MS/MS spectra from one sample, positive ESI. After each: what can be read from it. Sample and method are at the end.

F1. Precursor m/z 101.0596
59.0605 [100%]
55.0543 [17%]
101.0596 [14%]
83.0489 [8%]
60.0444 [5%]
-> The ion is C5H9O2+. This scan alone may not settle the call. Some main peaks are unassigned, so the spectrum may be mixed. The spectrum may be mixed. Eluted at 25.5 min. Collision energy 40.

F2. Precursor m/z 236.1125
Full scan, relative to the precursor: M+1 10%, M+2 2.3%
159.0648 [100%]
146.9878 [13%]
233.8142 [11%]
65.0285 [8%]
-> Tentatively triacetin, CC(=O)OCC(COC(C)=O)OC(C)=O or a related isomer (C9H14O6, [M+NH4]+). Eluted at 25.5 min. Collision energy 40.
Ranked candidates for C9H14O6 [M+NH4]+: triacetin, CC(=O)OCC(COC(C)=O)OC(C)=O: 0.48 | other: 0.52
Peak formulas, by exact mass: 159.0648 C7H11O4+ (C2H7NO2 lost)

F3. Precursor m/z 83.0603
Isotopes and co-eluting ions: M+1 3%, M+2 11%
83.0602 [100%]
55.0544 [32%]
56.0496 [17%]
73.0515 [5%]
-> Likely formula C4H6N2 ([M+H]+, ion C4H7N2+). Eluted at 25.5 min. Collision energy 40.

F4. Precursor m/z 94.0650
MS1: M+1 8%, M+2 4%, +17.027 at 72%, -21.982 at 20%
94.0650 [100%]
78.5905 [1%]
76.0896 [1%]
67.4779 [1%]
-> The ion is C6H8N+. Another ion of the same compound would help confirm this. Eluted at 25.5 min. Collision energy 40.

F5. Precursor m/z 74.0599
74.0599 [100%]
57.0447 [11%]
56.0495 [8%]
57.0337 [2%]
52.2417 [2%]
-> Likely formula C3H7NO ([M+H]+, ion C3H8NO+). Eluted at 25.5 min. Collision energy 40.

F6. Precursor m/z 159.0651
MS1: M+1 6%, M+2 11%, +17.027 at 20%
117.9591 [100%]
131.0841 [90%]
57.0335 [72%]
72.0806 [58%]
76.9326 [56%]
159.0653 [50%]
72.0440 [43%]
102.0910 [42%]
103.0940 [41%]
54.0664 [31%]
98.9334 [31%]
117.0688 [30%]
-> Tentative composition C7H11O4+. May be an in-source fragment. Eluted at 25.5 min. Collision energy 40.

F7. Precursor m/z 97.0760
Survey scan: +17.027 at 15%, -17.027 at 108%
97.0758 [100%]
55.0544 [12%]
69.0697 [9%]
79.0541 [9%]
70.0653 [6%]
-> Likely formula C5H8N2 ([M+H]+, ion C5H9N2+). Eluted at 25.5 min. Collision energy 40.
Ranked candidates for C5H8N2 [M+H]+: Pyrrolidine-1-carbonitrile, N#CN1CCCC1: 0.15 | 4,5-dimethyl-1H-imidazole, Cc1nc[nH]c1C: 0.06 | other: 0.79
Peak formulas, by exact mass: 55.0544 C4H7+ (CH2N2 lost) | 70.0653 C4H8N+ (HCN lost) | 97.0758 C5H9N2+ precursor

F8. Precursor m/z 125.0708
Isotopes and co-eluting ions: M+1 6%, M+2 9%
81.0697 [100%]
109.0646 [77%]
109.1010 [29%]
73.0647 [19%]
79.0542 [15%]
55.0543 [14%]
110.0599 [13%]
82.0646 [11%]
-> Likely formula C6H8N2O ([M+H]+, ion C6H9N2O+). Eluted at 25.5 min. Collision energy 40.

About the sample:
Mass spectrometer: Thermo Q Exactive HF-X Orbitrap
Method: data-dependent MS/MS, positive mode
Run type: pooled QC
Sample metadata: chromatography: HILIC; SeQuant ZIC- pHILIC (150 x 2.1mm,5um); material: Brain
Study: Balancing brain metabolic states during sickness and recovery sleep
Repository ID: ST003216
